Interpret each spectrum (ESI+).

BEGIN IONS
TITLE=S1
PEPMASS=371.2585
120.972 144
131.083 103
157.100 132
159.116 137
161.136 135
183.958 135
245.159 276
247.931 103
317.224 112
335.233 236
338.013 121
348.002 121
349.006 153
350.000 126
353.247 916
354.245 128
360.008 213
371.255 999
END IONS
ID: Ion formula C24H35O3+; adduct and structure open. RT = 3.9 min

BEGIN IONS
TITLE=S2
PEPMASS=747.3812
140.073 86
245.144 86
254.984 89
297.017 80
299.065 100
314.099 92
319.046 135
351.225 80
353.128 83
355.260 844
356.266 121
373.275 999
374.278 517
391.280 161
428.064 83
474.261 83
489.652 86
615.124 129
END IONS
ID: Best ion formula, uncertain: C36H59O16+. RT = 3.9 min

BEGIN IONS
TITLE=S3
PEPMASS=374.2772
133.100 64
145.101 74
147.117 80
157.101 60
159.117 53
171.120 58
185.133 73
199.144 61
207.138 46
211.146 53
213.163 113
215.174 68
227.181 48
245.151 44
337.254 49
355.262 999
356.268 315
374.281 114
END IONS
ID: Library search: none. Candidate ion formulas, none certain: C20H37N3NaO2+, score 0.08. By mass alone: 159.117 C12H15+, 157.101 C12H13+, 147.117 C11H15+, 145.101 C11H13+. RT = 4.0 min

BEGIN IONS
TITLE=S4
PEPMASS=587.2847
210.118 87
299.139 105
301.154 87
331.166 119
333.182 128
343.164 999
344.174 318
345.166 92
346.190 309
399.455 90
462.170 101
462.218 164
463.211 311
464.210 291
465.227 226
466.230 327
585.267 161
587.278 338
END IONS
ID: Best ion formula, uncertain: C33H39N4O6+. Confidence 0.66. RT = 4.1 min.
Possible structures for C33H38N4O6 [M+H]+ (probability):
- Phycourobilin, C=CC1=C(C)C(CC2=NC(=Cc3[nH]c(CC4NC(=O)C(C)=C4C=C)c(C)c3CCC(=O)O)C(CCC(=O)O)=C2C)NC1=O (0.19)
- C=CC1=C(C)C(Cc2[nH]c(C=c3[nH]c(=CC4=NC(=O)C(C)C4=CC)c(C)c3CCC(=O)O)c(CCC(=O)O)c2C)NC1=O (0.09)
- C=CC1=C(C)C(=O)NC1=Cc1[nH]c(Cc2[nH]c(C=C3NC(=O)C(=CC)C3C)c(C)c2CCC(=O)O)c(CCC(=O)O)c1C (0.03)
- something else (0.69)
Fragment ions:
- m/z 463.211 C28H31O6+ (loss of C5H8N4)
- m/z 462.218 C30H28N3O2+ (loss of C3H11NO4)
- m/z 462.170 C30H24NO4+ (loss of C3H15N3O2)
- m/z 346.190 C22H24N3O+
- m/z 333.182 C18H25N2O4+
- m/z 331.166 C18H23N2O4+
- m/z 301.154 C17H21N2O3+
- m/z 299.139 C17H19N2O3+

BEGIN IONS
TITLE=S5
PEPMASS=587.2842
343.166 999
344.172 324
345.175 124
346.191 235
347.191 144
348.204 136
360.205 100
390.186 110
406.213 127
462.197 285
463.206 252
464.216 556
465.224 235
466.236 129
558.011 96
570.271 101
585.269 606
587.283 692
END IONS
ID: Ion C33H39N4O6+, likely [M+H]+ of C33H38N4O6; structure open. Likely class: Tetrapyrroles and derivatives. Confidence 0.88. RT = 4.1 min.
Possible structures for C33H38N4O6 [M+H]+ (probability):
- C=CC1=C(C)C(Cc2[nH]c(C=c3[nH]c(=CC4=NC(=O)C(C)C4=CC)c(C)c3CCC(=O)O)c(CCC(=O)O)c2C)NC1=O (0.45)
- something else (0.55)
Fragment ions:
- m/z 587.283 C33H39N4O6+ precursor
- m/z 465.224 C28H33O6+ (loss of C5H6N4)
- m/z 464.216 C26H30N3O5+ (loss of C7H9NO)
- m/z 390.186 C28H24NO+ (loss of C5H15N3O5)
- m/z 360.205 C23H26N3O+
- m/z 347.191 C14H27N4O6+
- m/z 346.191 C22H24N3O+
- m/z 343.166 C19H23N2O4+

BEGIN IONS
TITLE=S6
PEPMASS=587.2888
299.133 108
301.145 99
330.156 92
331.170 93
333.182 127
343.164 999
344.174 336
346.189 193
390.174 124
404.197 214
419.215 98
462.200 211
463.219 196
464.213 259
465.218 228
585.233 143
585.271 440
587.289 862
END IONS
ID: Best ion formula, uncertain: C33H39N4O6+. Confidence 0.59. RT = 4.2 min.
Possible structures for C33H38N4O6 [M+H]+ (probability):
- Phycourobilin, C=CC1=C(C)C(CC2=NC(=Cc3[nH]c(CC4NC(=O)C(C)=C4C=C)c(C)c3CCC(=O)O)C(CCC(=O)O)=C2C)NC1=O (0.05)
- C=CC1=C(C)C(Cc2[nH]c(C=c3[nH]c(=CC4=NC(=O)C(C)C4=CC)c(C)c3CCC(=O)O)c(CCC(=O)O)c2C)NC1=O (0.05)
- something else (0.90)
Fragment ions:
- m/z 587.289 C33H39N4O6+ precursor
- m/z 465.218 C30H29N2O3+ (loss of C3H10N2O3)
- m/z 462.200 C26H28N3O5+ (loss of C7H11NO)
- m/z 404.197 C24H26N3O3+ (loss of C9H13NO3)
- m/z 343.164 C19H23N2O4+
- m/z 333.182 C18H25N2O4+
- m/z 331.170 C23H23O2+
- m/z 299.133 C12H19N4O5+

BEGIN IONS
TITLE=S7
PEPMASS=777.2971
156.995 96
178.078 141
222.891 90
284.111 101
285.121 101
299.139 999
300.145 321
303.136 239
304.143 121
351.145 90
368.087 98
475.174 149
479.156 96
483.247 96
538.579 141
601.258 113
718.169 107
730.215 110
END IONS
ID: Ion C39H45N4O13+, likely [M+H]+ of C39H44N4O13; structure open. A better scan would help confirm this. Confidence 0.72. RT = 4.2 min.
Fragment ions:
- m/z 368.087 C18H14N3O6+
- m/z 304.143 C19H18N3O+
- m/z 300.145 C14H22NO6+
- m/z 299.139 C17H19N2O3+

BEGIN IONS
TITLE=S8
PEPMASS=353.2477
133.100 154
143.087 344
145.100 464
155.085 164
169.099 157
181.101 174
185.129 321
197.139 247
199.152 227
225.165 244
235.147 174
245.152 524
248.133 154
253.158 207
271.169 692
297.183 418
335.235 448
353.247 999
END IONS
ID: Best ion formula, uncertain: C24H33O2+. Possibly formed in the source. RT = 4.2 min

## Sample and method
Organism: Homo sapiens
Instrument: impact
Sample: extract: ethanol-water (9:1); clinical group: healthy; time: day 0; method: C18 reverse phase, ESI positive, Maxis Impact HD; material: feces
Dataset: Malawi Legume Study
MassIVE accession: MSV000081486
